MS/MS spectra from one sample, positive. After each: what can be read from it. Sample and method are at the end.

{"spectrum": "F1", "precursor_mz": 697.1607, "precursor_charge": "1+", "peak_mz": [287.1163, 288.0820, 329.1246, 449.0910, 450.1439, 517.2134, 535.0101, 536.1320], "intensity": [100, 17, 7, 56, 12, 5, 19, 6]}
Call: Ion formula probably C30H33O19+. A better scan would help confirm this. Some main peaks are unassigned, so the spectrum may be mixed. RT 2284 s. CE 35.

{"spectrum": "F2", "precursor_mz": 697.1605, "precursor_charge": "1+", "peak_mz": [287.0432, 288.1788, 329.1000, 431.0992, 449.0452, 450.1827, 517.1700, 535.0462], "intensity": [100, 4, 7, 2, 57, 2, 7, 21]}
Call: The ion is C30H33O19+. A better scan would help confirm this. Some main peaks are unassigned, so the spectrum may be mixed. RT 2286 s. CE 35.

{"spectrum": "F3", "precursor_mz": 697.1601, "precursor_charge": "1+", "peak_mz": [287.0750, 329.1749, 449.0916, 517.0968, 535.0257], "intensity": [100, 7, 57, 6, 19], "annotation": ["C12H15O8+", "C20H25O4+", "C17H21O14+", "C24H21O13+", ""]}
Call: The ion is C30H33O19+. A better scan would help confirm this. Estimated probability 0.93. RT 2288 s. CE 35.
Structure candidates for C30H33O19 [M]+, most likely first: Cyanidin 3-O-(6''-malonyl-3''-glucosyl-glucoside), O=C(O)CC(=O)OCC1OC(Oc2cc3c(O)cc(O)cc3[o+]c2-c2ccc(O)c(O)c2)C(O)C(OC2OC(CO)C(O)C(O)C2O)C1O: 11%; Cyanidin 3-(6''-malonylglucoside)-5-glucoside, O=C(O)CC(=O)OCC1OC(Oc2cc3c(OC4OC(CO)C(O)C(O)C4O)cc(O)cc3[o+]c2-c2ccc(O)c(O)c2)C(O)C(O)C1O: 5%; O=C(O)CC(=O)OCC1OC(Oc2cc3c(O)cc(O)cc3[o+]c2-c2ccc(O)c(OC3OC(CO)C(O)C(O)C3O)c2)C(O)C(O)C1O: 4%; something else: 80%

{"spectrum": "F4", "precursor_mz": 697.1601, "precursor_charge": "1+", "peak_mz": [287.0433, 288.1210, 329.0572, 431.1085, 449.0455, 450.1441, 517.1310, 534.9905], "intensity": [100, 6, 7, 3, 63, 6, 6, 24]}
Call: The ion is C30H33O19+. A better scan would help confirm this. Some main peaks are unassigned, so the spectrum may be mixed. RT 2288 s. CE 35.

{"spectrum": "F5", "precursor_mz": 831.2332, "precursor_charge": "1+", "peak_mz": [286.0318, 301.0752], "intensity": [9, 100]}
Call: Likely formula C39H43O20 ([M]+, ion C39H43O20+). RT 2288 s. CE 35.

{"spectrum": "F6", "precursor_mz": 831.2337, "precursor_charge": "1+", "peak_mz": [286.0802, 301.1120], "intensity": [9, 100], "annotation": ["", "C10H21O10+"]}
Call: Ion formula probably C39H43O20+. A better scan would help confirm this. Estimated probability 0.70. RT 2290 s. CE 35.
Structure candidates for C39H43O20 [M]+, most likely first: Alatanin 2, COc1cc(-c2[o+]c3cc(O)cc(O)c3cc2OC2OC(COC3OC(CO)C(O)C(O)C3O)C(OC(=O)C=Cc3cc(OC)c(O)c(OC)c3)C(O)C2O)ccc1O: 17%; something else: 83%

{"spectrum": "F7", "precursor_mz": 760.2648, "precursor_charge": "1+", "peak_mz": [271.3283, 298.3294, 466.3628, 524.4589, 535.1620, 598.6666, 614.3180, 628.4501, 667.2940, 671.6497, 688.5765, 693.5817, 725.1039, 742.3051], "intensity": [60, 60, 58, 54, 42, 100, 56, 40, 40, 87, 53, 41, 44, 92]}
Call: Ion formula probably C33H46NO19+. Some main peaks are unassigned, so the spectrum may be mixed. RT 2290 s. CE 35.

{"spectrum": "F8", "precursor_mz": 831.2337, "precursor_charge": "1+", "peak_mz": [258.0734, 286.0451, 287.0376, 301.0779, 302.0559], "intensity": [2, 10, 6, 100, 61], "annotation": ["", "", "", "C9H17O11+", ""]}
Call: Ion formula probably C39H43O20+. A better scan would help confirm this. Estimated probability 0.70. RT 2291 s. CE 35.
Structure candidates for C39H43O20 [M]+, most likely first: Alatanin 2, COc1cc(-c2[o+]c3cc(O)cc(O)c3cc2OC2OC(COC3OC(CO)C(O)C(O)C3O)C(OC(=O)C=Cc3cc(OC)c(O)c(OC)c3)C(O)C2O)ccc1O: 17%; something else: 83%

{"spectrum": "F9", "precursor_mz": 831.2330, "precursor_charge": "1+", "peak_mz": [258.0734, 286.0426, 287.1299, 301.0850, 302.0611], "intensity": [2, 9, 6, 100, 65], "annotation": ["", "", "", "C20H13O3+", ""]}
Call: Ion formula probably C39H43O20+. A better scan would help confirm this. Estimated probability 0.70. RT 2292 s. CE 35.
Structure candidates for C39H43O20 [M]+, most likely first: Alatanin 2, COc1cc(-c2[o+]c3cc(O)cc(O)c3cc2OC2OC(COC3OC(CO)C(O)C(O)C3O)C(OC(=O)C=Cc3cc(OC)c(O)c(OC)c3)C(O)C2O)ccc1O: 17%; something else: 83%

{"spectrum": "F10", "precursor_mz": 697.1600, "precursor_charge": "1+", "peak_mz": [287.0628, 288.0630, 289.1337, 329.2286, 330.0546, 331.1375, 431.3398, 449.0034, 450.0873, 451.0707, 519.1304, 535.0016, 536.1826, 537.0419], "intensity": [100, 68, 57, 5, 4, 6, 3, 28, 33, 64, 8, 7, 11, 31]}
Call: The ion is C30H33O19+. A better scan would help confirm this. RT 2292 s. CE 35.

{"spectrum": "F11", "precursor_mz": 831.2328, "precursor_charge": "1+", "peak_mz": [286.0319, 287.1848, 301.1434, 302.0842], "intensity": [9, 5, 100, 55], "annotation": ["", "C15H27O5+", "C18H21O4+", ""]}
Call: Ion formula probably C39H43O20+. A better scan would help confirm this. Estimated probability 0.70. RT 2293 s. CE 35.
Structure candidates for C39H43O20 [M]+, most likely first: Alatanin 2, COc1cc(-c2[o+]c3cc(O)cc(O)c3cc2OC2OC(COC3OC(CO)C(O)C(O)C3O)C(OC(=O)C=Cc3cc(OC)c(O)c(OC)c3)C(O)C2O)ccc1O: 19%; something else: 81%

{"spectrum": "F12", "precursor_mz": 697.1599, "precursor_charge": "1+", "peak_mz": [287.1504, 288.0838, 289.1002, 329.1232, 330.0781, 331.1488, 449.0101, 450.1443, 451.2095, 518.3792, 519.2390, 535.0445, 536.1058, 537.1452], "intensity": [100, 65, 57, 6, 4, 4, 32, 41, 57, 4, 7, 5, 11, 33], "annotation": ["", "C12H16O8+•", "C23H13+", "C15H21O8+", "", "", "", "", "", "", "", "", "", ""]}
Call: The ion is C30H33O19+. A better scan would help confirm this. Estimated probability 0.93. RT 2294 s. CE 35.
Structure candidates for C30H33O19 [M]+, most likely first: Cyanidin 3-O-(6''-malonyl-3''-glucosyl-glucoside), O=C(O)CC(=O)OCC1OC(Oc2cc3c(O)cc(O)cc3[o+]c2-c2ccc(O)c(O)c2)C(O)C(OC2OC(CO)C(O)C(O)C2O)C1O: 11%; Cyanidin 3-(6''-malonylglucoside)-5-glucoside, O=C(O)CC(=O)OCC1OC(Oc2cc3c(OC4OC(CO)C(O)C(O)C4O)cc(O)cc3[o+]c2-c2ccc(O)c(O)c2)C(O)C(O)C1O: 5%; O=C(O)CC(=O)OCC1OC(Oc2cc3c(O)cc(O)cc3[o+]c2-c2ccc(O)c(OC3OC(CO)C(O)C(O)C3O)c2)C(O)C(O)C1O: 4%; something else: 80%

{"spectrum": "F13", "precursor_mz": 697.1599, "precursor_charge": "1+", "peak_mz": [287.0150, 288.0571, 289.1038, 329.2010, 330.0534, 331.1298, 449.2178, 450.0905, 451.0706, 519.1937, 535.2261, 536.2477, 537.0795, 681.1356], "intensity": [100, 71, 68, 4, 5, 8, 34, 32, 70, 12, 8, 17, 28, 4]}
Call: The ion is C30H33O19+. A better scan would help confirm this. RT 2296 s. CE 35.

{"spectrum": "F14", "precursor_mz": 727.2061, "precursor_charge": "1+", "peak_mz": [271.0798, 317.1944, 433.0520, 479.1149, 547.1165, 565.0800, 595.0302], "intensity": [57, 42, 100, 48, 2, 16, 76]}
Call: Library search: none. Tentative formulas, best first: C26H40N4O18P+ (79% of fragment height). RT 2298 s. CE 35.

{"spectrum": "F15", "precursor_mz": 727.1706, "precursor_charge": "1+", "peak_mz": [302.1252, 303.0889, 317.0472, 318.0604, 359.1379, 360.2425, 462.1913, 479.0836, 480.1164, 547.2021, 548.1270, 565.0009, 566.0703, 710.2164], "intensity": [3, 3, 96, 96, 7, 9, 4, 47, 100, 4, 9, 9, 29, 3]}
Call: The ion is C31H35O20+. A better scan would help confirm this. RT 2311 s. CE 35.

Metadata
Listed for the study as a whole: Petroselinum crispum, blank sample
Instrument: LTQ-FT (Thermo Fisher Scientific)
Sample metadata: cultivar: Paramount; tissue: shoot; treatment: greenhouse grown, 34S labeled
Data set: LC-MS analysis of parsley
Accession: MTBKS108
